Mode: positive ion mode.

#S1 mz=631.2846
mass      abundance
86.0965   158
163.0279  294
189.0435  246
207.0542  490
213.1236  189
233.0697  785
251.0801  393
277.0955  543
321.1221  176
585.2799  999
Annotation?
Mass differences fit CH2O2 to 585.2799. Low-mass fragments fit 86.0965 C5H12N+. Often a marker: 86.0965 (leucine or isoleucine immonium); isomers are possible. RT = 3.0 min

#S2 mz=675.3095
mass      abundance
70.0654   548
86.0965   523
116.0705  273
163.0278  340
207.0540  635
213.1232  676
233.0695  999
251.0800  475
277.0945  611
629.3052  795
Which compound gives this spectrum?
Mass differences fit CH2O2 to 629.3052. Low-mass fragments fit 116.0705 C5H10NO2+, 86.0965 C5H12N+, 70.0654 C4H8N+. Often a marker: 86.0965 (leucine or isoleucine immonium), 70.0654 (proline immonium); isomers are possible. RT = 3.1 min

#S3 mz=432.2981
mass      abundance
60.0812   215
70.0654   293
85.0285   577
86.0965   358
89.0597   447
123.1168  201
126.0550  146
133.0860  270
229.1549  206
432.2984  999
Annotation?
Low-mass fragments fit 133.0860 C6H13O3+, 126.0550 C6H8NO2+, 123.1168 C9H15+, 89.0597 C4H9O2+, 86.0965 C5H12N+, 85.0285 C4H5O2+, 70.0654 C4H8N+, 60.0812 C3H10N+. Often a marker: 133.0860 (polyethylene glycol unit), 89.0597 (polyethylene glycol unit), 86.0965 (leucine or isoleucine immonium); isomers are possible. RT = 2.9 min

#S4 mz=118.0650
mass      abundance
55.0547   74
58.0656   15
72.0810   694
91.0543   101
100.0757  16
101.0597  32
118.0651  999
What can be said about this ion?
Composition C8H8N+; not identified further. RT = 2.9 min

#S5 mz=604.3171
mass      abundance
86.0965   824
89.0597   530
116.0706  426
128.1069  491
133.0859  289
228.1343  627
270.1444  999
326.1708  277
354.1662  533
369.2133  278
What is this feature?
Tentative composition C30H46N5O6S+. This spectrum alone may not be enough to confirm it. RT = 2.9 min.
Peaks:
- 369.2133 = C17H29N4O5+
- 354.1662 = C16H24N3O6+
- 326.1708 = C15H24N3O5+
- 270.1444 = C12H20N3O4+
- 228.1343 = C10H18N3O3+
- 128.1069 = C7H14NO+
- 116.0706 = C5H10NO2+
- 86.0965 = C5H12N+

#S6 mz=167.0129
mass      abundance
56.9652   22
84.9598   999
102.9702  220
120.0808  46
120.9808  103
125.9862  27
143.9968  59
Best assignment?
Reads as inorganic or metal-containing ion. RT = 3.0 min

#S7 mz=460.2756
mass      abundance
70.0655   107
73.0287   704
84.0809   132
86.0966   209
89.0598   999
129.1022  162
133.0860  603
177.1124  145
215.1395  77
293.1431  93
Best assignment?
Tentative composition C19H42NO11+. RT = 2.9 min.
Peaks:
- 177.1124 = C8H17O4+
- 133.0860 = C6H13O3+
- 89.0598 = C4H9O2+
- 73.0287 = C3H5O2+

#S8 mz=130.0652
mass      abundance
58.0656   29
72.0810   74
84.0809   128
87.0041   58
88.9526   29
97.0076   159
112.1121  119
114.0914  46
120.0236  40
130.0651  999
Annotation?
Tentative composition C9H8N+. RT = 3.1 min

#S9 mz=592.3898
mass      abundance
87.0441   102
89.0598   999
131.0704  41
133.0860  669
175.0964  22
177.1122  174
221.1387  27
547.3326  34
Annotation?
Likely formula C26H54O13 ([M+NH4]+, ion C26H58NO13+). Likely class: Organooxygen compounds. RT = 3.0 min.
Candidates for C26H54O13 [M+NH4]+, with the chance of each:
- CCOCCOCCOCCOCCOCCOCCOCCOCCOCCOCCOCCOCCO, p=0.43
- OCCOCCOCCOCCOCCOCCCCOCCOCCOCCOCCOCCOCCO, p=0.05
- not listed, p=0.52
Peaks:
- 177.1122 = C8H17O4+
- 133.0860 = C6H13O3+
- 131.0704 = C6H11O3+
- 89.0598 = C4H9O2+
- 87.0441 = C4H7O2+

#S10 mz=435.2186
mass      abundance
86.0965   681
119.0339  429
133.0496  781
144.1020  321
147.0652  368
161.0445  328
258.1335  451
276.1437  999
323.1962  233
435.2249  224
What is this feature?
Low-mass fragments fit 144.1020 C7H14NO2+, 86.0965 C5H12N+. Often a marker: 86.0965 (leucine or isoleucine immonium); isomers are possible. RT = 2.9 min

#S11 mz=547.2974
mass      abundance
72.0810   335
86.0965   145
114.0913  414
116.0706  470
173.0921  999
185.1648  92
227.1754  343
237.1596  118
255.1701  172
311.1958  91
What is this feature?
Formula candidates: C24H43N4O10+ (score 0.09, explains 100%). Low-mass fragments fit 173.0921 C7H13N2O3+, 116.0706 C5H10NO2+, 114.0913 C6H12NO+, 86.0965 C5H12N+, 72.0810 C4H10N+. RT = 2.9 min

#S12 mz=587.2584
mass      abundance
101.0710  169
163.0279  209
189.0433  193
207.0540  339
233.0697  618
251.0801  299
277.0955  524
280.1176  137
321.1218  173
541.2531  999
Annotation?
Mass differences fit CH2O2 to 541.2531. Low-mass fragments fit 101.0710 C4H9N2O+. RT = 2.9 min

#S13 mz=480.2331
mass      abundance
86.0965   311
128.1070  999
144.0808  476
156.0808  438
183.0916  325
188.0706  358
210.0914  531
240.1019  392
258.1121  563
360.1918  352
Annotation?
Likely formula C23H33N3O8 ([M+H]+, ion C23H34N3O8+). Likely class: Carboxylic acids and derivatives. RT = 3.0 min.
Peaks:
- 360.1918 = C19H26N3O4+
- 258.1121 = C15H16NO3+
- 240.1019 = C15H14NO2+
- 210.0914 = C14H12NO+
- 188.0706 = C11H10NO2+
- 183.0916 = C12H11N2+
- 156.0808 = C11H10N+
- 144.0808 = C10H10N+
- 128.1070 = C7H14NO+
- 86.0965 = C5H12N+

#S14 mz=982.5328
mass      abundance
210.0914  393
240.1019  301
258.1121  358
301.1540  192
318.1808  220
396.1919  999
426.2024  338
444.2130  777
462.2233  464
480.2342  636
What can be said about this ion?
Tentative composition C44H73N10O15+. What was isolated is the M+1 isotope of that ion. RT = 2.9 min

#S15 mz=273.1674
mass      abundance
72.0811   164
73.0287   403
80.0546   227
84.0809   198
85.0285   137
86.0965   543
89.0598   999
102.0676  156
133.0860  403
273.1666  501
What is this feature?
Low-mass fragments fit 133.0860 C6H13O3+, 89.0598 C4H9O2+, 86.0965 C5H12N+, 84.0809 C5H10N+, 73.0287 C3H5O2+, 72.0811 C4H10N+. Often a marker: 133.0860 (polyethylene glycol unit), 89.0598 (polyethylene glycol unit), 86.0965 (leucine or isoleucine immonium); isomers are possible. RT = 2.9 min

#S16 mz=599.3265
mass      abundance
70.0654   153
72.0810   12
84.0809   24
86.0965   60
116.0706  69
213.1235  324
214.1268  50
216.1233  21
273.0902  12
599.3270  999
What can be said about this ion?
Low-mass fragments fit 116.0706 C5H10NO2+, 86.0965 C5H12N+, 84.0809 C5H10N+, 70.0654 C4H8N+. Often a marker: 86.0965 (leucine or isoleucine immonium), 70.0654 (proline immonium); isomers are possible. RT = 3.0 min

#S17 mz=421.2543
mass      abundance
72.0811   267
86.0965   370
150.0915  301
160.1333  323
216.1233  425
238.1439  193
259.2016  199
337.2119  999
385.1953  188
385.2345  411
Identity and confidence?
Likely formula C19H36N2O8 ([M+H]+, ion C19H37N2O8+). RT = 3.1 min.
Peaks:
- 385.2345 = C19H33N2O6+
- 337.2119 = C18H29N2O4+
- 259.2016 = C13H27N2O3+
- 216.1233 = C10H18NO4+
- 160.1333 = C8H18NO2+
- 150.0915 = C9H12NO+
- 86.0965 = C5H12N+
- 72.0811 = C4H10N+

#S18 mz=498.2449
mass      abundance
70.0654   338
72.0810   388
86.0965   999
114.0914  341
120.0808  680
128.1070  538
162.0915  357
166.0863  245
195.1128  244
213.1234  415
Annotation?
Tentative composition C23H36N3O9+. Another ion of the same compound would help confirm this. RT = 3.0 min.
Peaks:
- 213.1234 = C10H17N2O3+
- 195.1128 = C10H15N2O2+
- 166.0863 = C9H12NO2+
- 162.0915 = C10H12NO+
- 128.1070 = C7H14NO+
- 120.0808 = C8H10N+
- 114.0914 = C6H12NO+
- 86.0965 = C5H12N+
- 72.0810 = C4H10N+
- 70.0654 = C4H8N+

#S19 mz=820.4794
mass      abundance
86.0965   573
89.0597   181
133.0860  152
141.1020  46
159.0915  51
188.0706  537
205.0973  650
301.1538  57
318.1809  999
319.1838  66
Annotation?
Low-mass fragments fit 159.0915 C10H11N2+, 133.0860 C6H13O3+, 89.0597 C4H9O2+, 86.0965 C5H12N+. Often a marker: 133.0860 (polyethylene glycol unit), 89.0597 (polyethylene glycol unit), 86.0965 (leucine or isoleucine immonium); isomers are possible. RT = 2.9 min

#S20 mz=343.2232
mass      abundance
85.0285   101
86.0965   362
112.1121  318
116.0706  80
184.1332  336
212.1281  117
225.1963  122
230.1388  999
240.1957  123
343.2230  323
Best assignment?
Likely formula C17H30N2O5 ([M+H]+, ion C17H31N2O5+). Likely class: Carboxylic acids and derivatives. RT = 3.0 min.
Peaks:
- 343.2230 = precursor
- 240.1957 = C14H26NO2+
- 230.1388 = C11H20NO4+
- 225.1963 = C13H25N2O+
- 212.1281 = C11H18NO3+
- 184.1332 = C10H18NO2+
- 116.0706 = C5H10NO2+
- 112.1121 = C7H14N+
- 86.0965 = C5H12N+
- 85.0285 = C4H5O2+

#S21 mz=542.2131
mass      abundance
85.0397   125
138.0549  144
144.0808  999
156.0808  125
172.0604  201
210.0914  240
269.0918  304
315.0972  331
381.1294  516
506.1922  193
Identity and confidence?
Tentative composition C27H32N3O9+. RT = 3.0 min.
Peaks:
- 506.1922 = C27H28N3O7+
- 381.1294 = C17H21N2O8+
- 315.0972 = C16H15N2O5+
- 269.0918 = C15H13N2O3+
- 210.0914 = C14H12NO+
- 172.0604 = C7H10NO4+
- 156.0808 = C11H10N+
- 144.0808 = C10H10N+
- 138.0549 = C7H8NO2+
- 85.0397 = C3H5N2O+

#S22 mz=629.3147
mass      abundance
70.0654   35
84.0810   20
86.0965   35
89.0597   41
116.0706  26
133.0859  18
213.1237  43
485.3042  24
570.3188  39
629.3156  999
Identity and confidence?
Low-mass fragments fit 116.0706 C5H10NO2+, 89.0597 C4H9O2+, 86.0965 C5H12N+, 84.0810 C5H10N+, 70.0654 C4H8N+. Often a marker: 89.0597 (polyethylene glycol unit), 86.0965 (leucine or isoleucine immonium), 84.0810 (lysine or pipecolate immonium); isomers are possible. RT = 3.1 min

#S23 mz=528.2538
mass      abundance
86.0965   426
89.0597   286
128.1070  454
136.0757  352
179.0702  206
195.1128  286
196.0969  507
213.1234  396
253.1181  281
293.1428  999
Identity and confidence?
Tentative composition C24H38N3O10+. A better scan would help confirm this. RT = 2.9 min.
Peaks:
- 253.1181 = C12H17N2O4+
- 213.1234 = C10H17N2O3+
- 196.0969 = C10H14NO3+
- 195.1128 = C10H15N2O2+
- 179.0702 = C10H11O3+
- 136.0757 = C8H10NO+
- 128.1070 = C7H14NO+
- 89.0597 = C4H9O2+
- 86.0965 = C5H12N+

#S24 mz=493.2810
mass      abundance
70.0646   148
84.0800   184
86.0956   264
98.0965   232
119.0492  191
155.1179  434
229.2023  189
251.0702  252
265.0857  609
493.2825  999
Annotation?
Tentatively O=C1C2c3cc(ccc3OC2c2ccc(O)cc2)C2CC(O)=NCCCN1CCCCNCCCN2 or a related isomer (C28H36N4O4, [M+H]+). RT = 2.9 min.
Candidates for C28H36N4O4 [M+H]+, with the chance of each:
- O=C1C2c3cc(ccc3OC2c2ccc(O)cc2)C2CC(O)=NCCCN1CCCCNCCCN2, p=0.35
- O=C1CC2NCCCNCCCCN(CCCN1)C(=O)C=Cc1ccc(O)c(c1)Oc1ccc2cc1, p=0.12
- O=C1CC2NCCCNCCCCN(CCCN1)C(=O)C1c3c(cccc32)OC1c1ccc(O)cc1, p=0.11
- O=C1CC2NCCCCNCCCN(CCCN1)C(=O)C1c3cc2ccc3OC1c1ccc(O)cc1, p=0.06
- not listed, p=0.36
Peaks:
- 493.2825 = precursor
- 265.0857 = C17H13O3+
- 251.0702 = C16H11O3+
- 229.2023 = C11H25N4O+
- 155.1179 = C8H15N2O+
- 119.0492 = C8H7O+
- 98.0965 = C6H12N+
- 86.0956 = C5H12N+
- 84.0800 = C5H10N+
- 70.0646 = C4H8N+

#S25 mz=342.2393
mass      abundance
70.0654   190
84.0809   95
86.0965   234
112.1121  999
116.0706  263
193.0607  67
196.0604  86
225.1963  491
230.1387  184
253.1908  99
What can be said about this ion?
Likely formula C17H31N3O4 ([M+H]+, ion C17H32N3O4+). RT = 3.0 min.
Peaks:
- 253.1908 = C14H25N2O2+
- 230.1387 = C11H20NO4+
- 225.1963 = C13H25N2O+
- 116.0706 = C5H10NO2+
- 112.1121 = C7H14N+
- 86.0965 = C5H12N+
- 84.0809 = C5H10N+
- 70.0654 = C4H8N+

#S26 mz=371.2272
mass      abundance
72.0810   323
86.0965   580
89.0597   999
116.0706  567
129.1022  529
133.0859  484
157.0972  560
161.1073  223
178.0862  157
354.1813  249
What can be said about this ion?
Low-mass fragments fit 161.1073 C10H13N2+, 157.0972 C7H13N2O2+, 133.0859 C6H13O3+, 116.0706 C5H10NO2+, 89.0597 C4H9O2+, 86.0965 C5H12N+, 72.0810 C4H10N+. Often a marker: 133.0859 (polyethylene glycol unit), 89.0597 (polyethylene glycol unit), 86.0965 (leucine or isoleucine immonium); isomers are possible. RT = 3.0 min

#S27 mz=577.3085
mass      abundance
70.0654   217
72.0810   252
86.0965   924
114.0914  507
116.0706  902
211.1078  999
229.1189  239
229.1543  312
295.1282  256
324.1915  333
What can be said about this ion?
Low-mass fragments fit 116.0706 C5H10NO2+, 114.0914 C6H12NO+, 86.0965 C5H12N+, 72.0810 C4H10N+, 70.0654 C4H8N+. Often a marker: 86.0965 (leucine or isoleucine immonium), 70.0654 (proline immonium); isomers are possible. RT = 2.9 min

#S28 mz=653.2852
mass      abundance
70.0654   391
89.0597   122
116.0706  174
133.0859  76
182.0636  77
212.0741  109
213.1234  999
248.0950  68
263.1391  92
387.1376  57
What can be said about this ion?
Likely formula C30H44N4O10S ([M+H]+, ion C30H45N4O10S+). RT = 3.1 min.
Candidates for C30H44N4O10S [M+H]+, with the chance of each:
- CSCCC(NCC(=O)C(O)C(O)C(O)CO)C(=O)NC(Cc1ccccc1)C(=O)N1CCCC1C(=O)N1CCCC1C(=O)O (in silico), p=0.22
- not listed, p=0.78
Peaks:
- 387.1376 = C20H23N2O4S+
- 263.1391 = C14H19N2O3+
- 248.0950 = C10H18NO4S+
- 213.1234 = C10H17N2O3+
- 212.0741 = C10H14NO2S+
- 182.0636 = C9H12NOS+
- 133.0859 = C6H13O3+
- 116.0706 = C5H10NO2+
- 89.0597 = C4H9O2+
- 70.0654 = C4H8N+

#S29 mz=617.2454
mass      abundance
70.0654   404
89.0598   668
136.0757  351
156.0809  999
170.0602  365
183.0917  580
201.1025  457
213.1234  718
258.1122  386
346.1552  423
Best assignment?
Low-mass fragments fit 156.0809 C11H10N+, 136.0757 C8H10NO+, 89.0598 C4H9O2+, 70.0654 C4H8N+. Often a marker: 136.0757 (tyrosine immonium), 89.0598 (polyethylene glycol unit), 70.0654 (proline immonium); isomers are possible. RT = 3.0 min

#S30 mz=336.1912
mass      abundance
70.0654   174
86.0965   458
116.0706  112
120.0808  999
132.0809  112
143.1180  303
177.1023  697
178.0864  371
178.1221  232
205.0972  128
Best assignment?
Tentatively Gly-Leu-Phe, CC(C)CC(NC(=O)CN)C(=O)NC(Cc1ccccc1)C(=O)O or a related isomer (C17H25N3O4, [M+H]+). RT = 3.0 min.
Candidates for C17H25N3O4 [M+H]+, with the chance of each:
- Gly-Leu-Phe, CC(C)CC(NC(=O)CN)C(=O)NC(Cc1ccccc1)C(=O)O, p=0.29
- Gly-Phe-Leu, CC(C)CC(NC(=O)C(Cc1ccccc1)NC(=O)CN)C(=O)O, p=0.05
- Gly-Phe-Ile, CCC(C)C(NC(=O)C(Cc1ccccc1)NC(=O)CN)C(=O)O, p=0.05
- Gly-Ile-Phe, CCC(C)C(NC(=O)CN)C(=O)NC(Cc1ccccc1)C(=O)O, p=0.05
- not listed, p=0.56
Peaks:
- 205.0972 = C11H13N2O2+
- 178.1221 = C11H16NO+
- 178.0864 = C10H12NO2+
- 177.1023 = C10H13N2O+
- 143.1180 = C7H15N2O+
- 132.0809 = C9H10N+
- 120.0808 = C8H10N+
- 116.0706 = C5H10NO2+
- 86.0965 = C5H12N+
- 70.0654 = C4H8N+

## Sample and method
Source: Homo sapiens
MS platform: Q Exactive
Study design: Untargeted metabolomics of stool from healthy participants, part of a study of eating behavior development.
Extract: ethanol-water (9:1)
Material: stool
Method: C18 RP-UHPLC, Q Exactive, positive mode
Clinical group: healthy
Data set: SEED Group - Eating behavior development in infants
